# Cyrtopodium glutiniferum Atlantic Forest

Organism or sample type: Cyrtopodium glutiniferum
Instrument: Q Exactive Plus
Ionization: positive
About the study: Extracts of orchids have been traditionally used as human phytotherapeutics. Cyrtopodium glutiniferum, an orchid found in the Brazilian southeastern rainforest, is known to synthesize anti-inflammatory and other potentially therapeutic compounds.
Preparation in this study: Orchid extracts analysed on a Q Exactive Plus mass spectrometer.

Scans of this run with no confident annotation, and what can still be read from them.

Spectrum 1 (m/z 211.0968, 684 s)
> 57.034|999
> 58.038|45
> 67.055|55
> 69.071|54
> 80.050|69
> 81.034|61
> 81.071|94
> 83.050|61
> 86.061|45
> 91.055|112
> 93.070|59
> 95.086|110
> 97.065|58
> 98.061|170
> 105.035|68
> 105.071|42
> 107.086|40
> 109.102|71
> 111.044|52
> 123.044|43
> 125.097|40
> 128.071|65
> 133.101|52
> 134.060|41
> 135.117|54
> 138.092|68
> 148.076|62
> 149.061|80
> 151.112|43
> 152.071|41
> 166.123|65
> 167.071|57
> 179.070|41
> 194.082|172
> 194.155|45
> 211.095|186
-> Ion C11H15O4+, likely [M+H]+ of C11H14O4; structure open.
Assigned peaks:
- 57.034 C3H5O+ loss of C8H10O3
- 67.055 C5H7+ loss of C6H8O4
- 69.071 C5H9+ loss of C6H6O4
- 81.034 C5H5O+ loss of C6H10O3
- 81.071 C6H9+ loss of C5H6O4
- 83.050 C5H7O+ loss of C6H8O3
- 91.055 C7H7+ loss of C4H8O4
- 93.070 C7H9+ loss of C4H6O4
- 95.086 C7H11+ loss of C4H4O4
- 97.065 C6H9O+ loss of C5H6O3
- 105.035 C7H5O+ loss of C4H10O3
- 105.071 C8H9+ loss of C3H6O4
- 107.086 C8H11+ loss of C3H4O4
- 109.102 C8H13+ loss of C3H2O4
- 111.044 C6H7O2+ loss of C5H8O2
- 123.044 C7H7O2+ loss of C4H8O2
- 125.097 C8H13O+ loss of C3H2O3
- 133.101 C10H13+ loss of CH2O4
- 149.061 C9H9O2+ loss of C2H6O2
- 167.071 C9H11O3+ loss of C2H4O
- 179.070 C10H11O3+ loss of CH4O

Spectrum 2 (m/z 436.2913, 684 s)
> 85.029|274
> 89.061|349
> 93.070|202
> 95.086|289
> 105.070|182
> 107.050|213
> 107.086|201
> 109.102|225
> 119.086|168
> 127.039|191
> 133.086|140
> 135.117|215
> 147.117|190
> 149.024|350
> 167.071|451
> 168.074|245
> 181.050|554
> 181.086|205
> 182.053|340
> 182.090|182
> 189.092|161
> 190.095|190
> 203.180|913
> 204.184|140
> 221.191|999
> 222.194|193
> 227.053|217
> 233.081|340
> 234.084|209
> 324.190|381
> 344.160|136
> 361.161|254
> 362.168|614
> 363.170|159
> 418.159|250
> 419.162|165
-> Ion C21H42NO8+, likely [M+NH4]+ of C21H38O8; structure open. This scan alone may not settle the call.
Assigned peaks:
- 85.029 C4H5O2+
- 89.061 C4H9O2+
- 93.070 C7H9+
- 95.086 C7H11+
- 105.070 C8H9+
- 107.050 C7H7O+
- 107.086 C8H11+
- 109.102 C8H13+
- 119.086 C9H11+
- 127.039 C6H7O3+
- 133.086 C6H13O3+
- 135.117 C10H15+
- 147.117 C11H15+
- 149.024 C8H5O3+
- 167.071 C9H11O3+
- 181.050 C9H9O4+
- 181.086 C10H13O3+
- 189.092 C12H13O2+
- 203.180 C15H23+
- 221.191 C15H25O+

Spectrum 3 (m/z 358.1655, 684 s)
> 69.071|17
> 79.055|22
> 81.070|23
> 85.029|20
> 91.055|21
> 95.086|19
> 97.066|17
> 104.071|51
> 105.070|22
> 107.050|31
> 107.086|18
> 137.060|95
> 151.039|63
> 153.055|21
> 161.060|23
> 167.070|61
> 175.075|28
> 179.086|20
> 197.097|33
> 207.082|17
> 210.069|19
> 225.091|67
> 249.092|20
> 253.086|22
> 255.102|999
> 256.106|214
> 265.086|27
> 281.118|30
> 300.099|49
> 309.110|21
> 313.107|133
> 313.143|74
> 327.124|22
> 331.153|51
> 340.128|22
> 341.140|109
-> Best ion formula, uncertain: C20H24NO5+.
Assigned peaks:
- 137.060 C8H9O2+
- 151.039 C8H7O3+
- 167.070 C9H11O3+ loss of C11H13NO2
- 225.091 C15H13O2+ loss of C5H11NO3
- 255.102 C16H15O3+ loss of C4H9NO2
- 341.140 C20H21O5+ loss of NH3

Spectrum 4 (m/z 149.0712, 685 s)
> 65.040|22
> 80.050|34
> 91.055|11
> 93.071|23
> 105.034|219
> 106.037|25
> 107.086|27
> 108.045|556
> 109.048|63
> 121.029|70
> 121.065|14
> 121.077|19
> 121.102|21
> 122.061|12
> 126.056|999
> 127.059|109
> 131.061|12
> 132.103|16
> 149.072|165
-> Best ion formula, uncertain: C8H9N2O+.

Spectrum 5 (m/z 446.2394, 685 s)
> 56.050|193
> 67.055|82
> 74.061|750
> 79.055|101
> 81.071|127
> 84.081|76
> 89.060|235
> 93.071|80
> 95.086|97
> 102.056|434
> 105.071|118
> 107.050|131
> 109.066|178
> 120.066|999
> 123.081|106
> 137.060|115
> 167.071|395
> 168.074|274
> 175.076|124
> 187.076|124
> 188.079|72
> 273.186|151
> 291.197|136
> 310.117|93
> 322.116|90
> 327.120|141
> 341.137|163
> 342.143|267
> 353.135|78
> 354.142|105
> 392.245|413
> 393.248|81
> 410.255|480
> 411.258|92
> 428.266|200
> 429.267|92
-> Best ion formula, uncertain: C21H36NO9+.
Assigned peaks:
- 56.050 C3H6N+
- 67.055 C5H7+
- 74.061 C3H8NO+
- 79.055 C6H7+
- 81.071 C6H9+
- 84.081 C5H10N+
- 89.060 C4H9O2+
- 93.071 C7H9+
- 95.086 C7H11+
- 102.056 C4H8NO2+
- 105.071 C8H9+
- 107.050 C7H7O+
- 109.066 C7H9O+
- 120.066 C4H10NO3+
- 123.081 C8H11O+
- 137.060 C8H9O2+
- 167.071 C9H11O3+
- 175.076 C11H11O2+
- 187.076 C12H11O2+
- 273.186 C18H25O2+ loss of C3H11NO7
- 291.197 C18H27O3+ loss of C3H9NO6
- 322.116 C12H20NO9+ loss of C9H16

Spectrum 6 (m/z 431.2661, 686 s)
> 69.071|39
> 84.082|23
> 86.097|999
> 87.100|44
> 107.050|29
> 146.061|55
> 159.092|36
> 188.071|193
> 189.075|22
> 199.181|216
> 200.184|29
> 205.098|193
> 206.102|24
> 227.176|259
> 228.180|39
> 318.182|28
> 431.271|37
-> Ion C23H35N4O4+, likely [M+H]+ of C23H34N4O4; structure open.
Assigned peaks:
- 86.097 C5H12N+
- 146.061 C9H8NO+
- 188.071 C11H10NO2+
- 199.181 C11H23N2O+
- 205.098 C11H13N2O2+
- 227.176 C12H23N2O2+
- 431.271 C23H35N4O4+ (precursor)
Structure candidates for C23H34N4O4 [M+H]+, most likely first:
- CC(C)CC(N)C(=O)NC(CC(C)C)C(=O)NC(Cc1c[nH]c2ccccc12)C(=O)O (17%)
- CCC(C)C(N)C(=O)NC(CC(C)C)C(=O)NC(Cc1c[nH]c2ccccc12)C(=O)O (12%)
- CCC(C)C(NC(=O)C(N)CC(C)C)C(=O)NC(Cc1c[nH]c2ccccc12)C(=O)O (10%)
- CCC(C)C(N)C(=O)NC(C(=O)NC(Cc1c[nH]c2ccccc12)C(=O)O)C(C)CC (8%)
- none of these (53%)

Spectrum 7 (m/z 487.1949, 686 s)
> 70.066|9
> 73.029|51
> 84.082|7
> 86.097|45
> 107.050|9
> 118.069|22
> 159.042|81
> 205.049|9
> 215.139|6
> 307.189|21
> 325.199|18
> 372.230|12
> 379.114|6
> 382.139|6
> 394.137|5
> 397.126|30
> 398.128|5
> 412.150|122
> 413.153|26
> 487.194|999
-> Fragments with one fitting formula: 107.050 C7H7O+, 86.097 C5H12N+, 84.082 C5H10N+, 73.029 C3H5O2+, 70.066 C4H8N+. Possible markers: 86.097 (leucine or isoleucine immonium).

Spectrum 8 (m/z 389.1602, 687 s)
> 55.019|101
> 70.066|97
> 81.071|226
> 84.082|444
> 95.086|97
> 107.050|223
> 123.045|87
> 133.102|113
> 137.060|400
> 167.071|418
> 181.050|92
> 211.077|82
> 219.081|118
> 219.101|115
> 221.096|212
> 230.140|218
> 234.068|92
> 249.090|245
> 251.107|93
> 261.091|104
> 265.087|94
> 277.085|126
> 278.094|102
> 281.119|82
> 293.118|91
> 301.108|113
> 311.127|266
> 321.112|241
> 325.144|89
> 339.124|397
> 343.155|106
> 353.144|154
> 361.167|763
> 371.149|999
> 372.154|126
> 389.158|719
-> Neutral losses: CO to 361.167. Fragments with one fitting formula: 137.060 C8H9O2+, 133.102 C10H13+, 123.045 C7H7O2+, 107.050 C7H7O+, 95.086 C7H11+, 84.082 C5H10N+, 81.071 C6H9+, 70.066 C4H8N+. Possible markers: 84.082 (lysine or pipecolate immonium).

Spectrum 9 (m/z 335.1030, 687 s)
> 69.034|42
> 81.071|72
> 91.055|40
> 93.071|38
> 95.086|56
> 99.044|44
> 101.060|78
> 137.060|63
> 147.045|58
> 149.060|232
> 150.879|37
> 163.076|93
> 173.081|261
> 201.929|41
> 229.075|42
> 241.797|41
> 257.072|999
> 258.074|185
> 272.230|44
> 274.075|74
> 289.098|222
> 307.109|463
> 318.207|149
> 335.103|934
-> Tentatively COc1cc(-c2nc(C(=O)O)cc3c2[nH]c2ccccc23)ccc1O (C19H14N2O4, [M+H]+).
Assigned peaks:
- 69.034 C4H5O+
- 91.055 C7H7+
- 99.044 C5H7O2+
- 137.060 C8H9O2+ loss of C11H6N2O2
- 147.045 C9H7O2+ loss of C10H8N2O2
- 149.060 C9H9O2+ loss of C10H6N2O2
- 257.072 C17H9N2O+ loss of C2H6O3
- 289.098 C18H13N2O2+ loss of CH2O2
- 307.109 C18H15N2O3+ loss of CO
- 335.103 C19H15N2O4+ (precursor)
Structure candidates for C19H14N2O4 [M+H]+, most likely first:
- COc1cc(-c2nc(C(=O)O)cc3c2[nH]c2ccccc23)ccc1O (56%)
- none of these (44%)

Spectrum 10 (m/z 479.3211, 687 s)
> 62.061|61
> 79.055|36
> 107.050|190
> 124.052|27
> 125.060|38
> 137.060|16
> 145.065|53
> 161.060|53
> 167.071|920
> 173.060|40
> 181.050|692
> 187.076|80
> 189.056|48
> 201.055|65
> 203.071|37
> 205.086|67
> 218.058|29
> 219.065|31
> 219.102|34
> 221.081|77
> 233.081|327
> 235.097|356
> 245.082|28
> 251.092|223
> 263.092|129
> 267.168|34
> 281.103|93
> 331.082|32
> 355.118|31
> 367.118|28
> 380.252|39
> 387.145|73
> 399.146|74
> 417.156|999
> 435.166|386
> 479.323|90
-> Ion C23H44N4NaO5+, likely [M+Na]+ of C23H44N4O5; structure open. Another ion of the same compound would help confirm this.
Assigned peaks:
- 62.061 C2H8NO+
- 107.050 C7H7O+
- 145.065 C10H9O+
- 161.060 C10H9O2+
- 167.071 C9H11O3+
- 173.060 C11H9O2+
- 187.076 C12H11O2+
- 189.056 C11H9O3+
- 201.055 C12H9O3+
- 205.086 C12H13O3+
- 479.323 C23H44N4NaO5+ (precursor)

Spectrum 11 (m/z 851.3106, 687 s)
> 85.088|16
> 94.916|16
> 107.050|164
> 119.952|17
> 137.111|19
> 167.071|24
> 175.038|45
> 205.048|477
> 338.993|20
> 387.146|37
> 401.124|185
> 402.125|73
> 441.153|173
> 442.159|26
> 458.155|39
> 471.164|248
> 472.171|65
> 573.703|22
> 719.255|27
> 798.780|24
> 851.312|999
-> Best ion formula, uncertain: C42H52NaO17+.
Assigned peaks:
- 107.050 C7H7O+
- 167.071 C9H11O3+
- 175.038 C8H8NaO3+
- 205.048 C9H10NaO4+
- 387.146 C21H23O7+
- 401.124 C19H22NaO8+
- 719.255 C33H44NaO16+ loss of C9H8O
- 851.312 C42H52NaO17+ (precursor)

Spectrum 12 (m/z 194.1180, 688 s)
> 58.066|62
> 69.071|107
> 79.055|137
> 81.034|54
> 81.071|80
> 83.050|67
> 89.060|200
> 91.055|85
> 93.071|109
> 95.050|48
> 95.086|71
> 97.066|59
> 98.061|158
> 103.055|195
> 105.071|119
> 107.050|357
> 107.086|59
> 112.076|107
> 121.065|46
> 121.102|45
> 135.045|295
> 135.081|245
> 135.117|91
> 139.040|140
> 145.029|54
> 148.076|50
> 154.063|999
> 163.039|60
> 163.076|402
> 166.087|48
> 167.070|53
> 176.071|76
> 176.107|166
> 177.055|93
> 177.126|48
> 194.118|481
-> The ion is C11H16NO2+.
Assigned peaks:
- 58.066 C3H8N+ loss of C8H8O2
- 69.071 C5H9+ loss of C6H7NO2
- 79.055 C6H7+ loss of C5H9NO2
- 81.034 C5H5O+ loss of C6H11NO
- 81.071 C6H9+ loss of C5H7NO2
- 83.050 C5H7O+ loss of C6H9NO
- 91.055 C7H7+ loss of C4H9NO2
- 93.071 C7H9+ loss of C4H7NO2
- 95.050 C6H7O+ loss of C5H9NO
- 95.086 C7H11+ loss of C4H5NO2
- 97.066 C6H9O+ loss of C5H7NO
- 98.061 C5H8NO+ loss of C6H8O
- 103.055 C8H7+ loss of C3H9NO2
- 105.071 C8H9+ loss of C3H7NO2
- 107.050 C7H7O+ loss of C4H9NO
- 107.086 C8H11+ loss of C3H5NO2
- 112.076 C6H10NO+ loss of C5H6O
- 121.065 C8H9O+ loss of C3H7NO
- 121.102 C9H13+ loss of C2H3NO2
- 135.045 C8H7O2+ loss of C3H9N
- 135.081 C9H11O+ loss of C2H5NO
- 135.117 C10H15+ loss of CHNO2
- 148.076 C9H10NO+ loss of C2H6O
- 163.076 C10H11O2+ loss of CH5N
- 166.087 C9H12NO2+ loss of C2H4
- 176.107 C11H14NO+ loss of H2O
- 194.118 C11H16NO2+ (precursor)

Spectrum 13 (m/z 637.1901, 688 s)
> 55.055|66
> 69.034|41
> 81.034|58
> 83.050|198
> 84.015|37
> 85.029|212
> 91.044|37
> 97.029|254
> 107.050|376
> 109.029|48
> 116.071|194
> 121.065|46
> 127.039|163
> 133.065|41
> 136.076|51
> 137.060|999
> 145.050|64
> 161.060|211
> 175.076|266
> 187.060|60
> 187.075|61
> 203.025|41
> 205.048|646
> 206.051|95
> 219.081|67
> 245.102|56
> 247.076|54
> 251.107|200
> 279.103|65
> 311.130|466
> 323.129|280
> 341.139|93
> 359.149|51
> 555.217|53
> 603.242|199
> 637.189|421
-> Ion C31H34NaO13+, likely [M+Na]+ of C31H34O13; structure open. This scan alone may not settle the call.
Assigned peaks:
- 55.055 C4H7+
- 69.034 C4H5O+
- 81.034 C5H5O+
- 83.050 C5H7O+
- 85.029 C4H5O2+
- 97.029 C5H5O2+
- 107.050 C7H7O+
- 109.029 C6H5O2+
- 121.065 C8H9O+
- 127.039 C6H7O3+
- 133.065 C9H9O+
- 137.060 C8H9O2+
- 145.050 C6H9O4+
- 161.060 C10H9O2+
- 175.076 C11H11O2+
- 187.060 C8H11O5+
- 187.075 C12H11O2+
- 205.048 C9H10NaO4+
- 279.103 C18H15O3+
- 311.130 C19H19O4+
- 341.139 C18H22NaO5+
- 359.149 C18H24NaO6+
- 637.189 C31H34NaO13+ (precursor)

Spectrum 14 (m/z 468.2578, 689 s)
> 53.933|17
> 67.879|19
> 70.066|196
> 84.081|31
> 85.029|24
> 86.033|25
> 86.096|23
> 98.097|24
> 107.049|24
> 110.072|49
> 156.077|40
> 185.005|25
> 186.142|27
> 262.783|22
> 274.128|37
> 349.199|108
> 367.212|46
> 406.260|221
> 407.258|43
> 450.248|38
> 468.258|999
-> Neutral losses: H2O to 450.248. Fragments with one fitting formula: 110.072 C5H8N3+, 98.097 C6H12N+, 85.029 C4H5O2+, 84.081 C5H10N+, 70.066 C4H8N+. Possible markers: 110.072 (histidine immonium), 70.066 (proline immonium).

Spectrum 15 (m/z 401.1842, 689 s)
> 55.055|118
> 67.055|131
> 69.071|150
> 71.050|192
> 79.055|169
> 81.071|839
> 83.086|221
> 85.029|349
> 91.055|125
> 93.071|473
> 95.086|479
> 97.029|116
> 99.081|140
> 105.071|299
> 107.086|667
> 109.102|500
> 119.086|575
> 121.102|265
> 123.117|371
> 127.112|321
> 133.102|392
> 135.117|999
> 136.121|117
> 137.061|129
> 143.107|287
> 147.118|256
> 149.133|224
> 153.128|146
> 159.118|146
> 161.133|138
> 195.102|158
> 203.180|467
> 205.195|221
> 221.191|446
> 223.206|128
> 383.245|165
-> Fragments with one fitting formula: 161.133 C12H17+, 159.118 C12H15+, 153.128 C10H17O+, 149.133 C11H17+, 147.118 C11H15+, 143.107 C8H15O2+, 137.061 C8H9O2+, 135.117 C10H15+, 133.102 C10H13+, 127.112 C8H15O+, 123.117 C9H15+, 121.102 C9H13+, 119.086 C9H11+, 109.102 C8H13+, 107.086 C8H11+, 105.071 C8H9+, 99.081 C6H11O+, 97.029 C5H5O2+, 95.086 C7H11+, 93.071 C7H9+, 91.055 C7H7+, 85.029 C4H5O2+, 83.086 C6H11+, 81.071 C6H9+, 79.055 C6H7+, 71.050 C4H7O+. Formula candidates: C16H33O9S+ (96% of fragment height); C18H30N2O6P+ (96% of fragment height).

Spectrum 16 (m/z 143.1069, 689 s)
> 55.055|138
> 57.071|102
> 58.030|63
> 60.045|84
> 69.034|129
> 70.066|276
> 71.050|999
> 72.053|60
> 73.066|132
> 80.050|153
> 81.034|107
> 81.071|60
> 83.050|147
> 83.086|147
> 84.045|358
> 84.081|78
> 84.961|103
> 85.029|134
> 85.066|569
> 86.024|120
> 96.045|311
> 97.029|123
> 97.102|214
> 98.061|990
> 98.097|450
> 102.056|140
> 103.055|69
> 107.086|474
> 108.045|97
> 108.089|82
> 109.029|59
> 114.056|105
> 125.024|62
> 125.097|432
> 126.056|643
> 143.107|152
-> Neutral losses: H2O to 125.097, 2 H2O to 107.086, CH2O2 to 97.102, C2H4O2 to 83.086. Fragments with one fitting formula: 125.097 C8H13O+, 98.097 C6H12N+, 98.061 C5H8NO+, 97.102 C7H13+, 85.066 C5H9O+, 85.029 C4H5O2+, 84.081 C5H10N+, 84.045 C4H6NO+, 83.086 C6H11+, 83.050 C5H7O+, 81.071 C6H9+, 73.066 C4H9O+, 71.050 C4H7O+, 70.066 C4H8N+, 69.034 C4H5O+. Possible markers: 84.045 (glutamate or glutamine fragment), 70.066 (proline immonium).
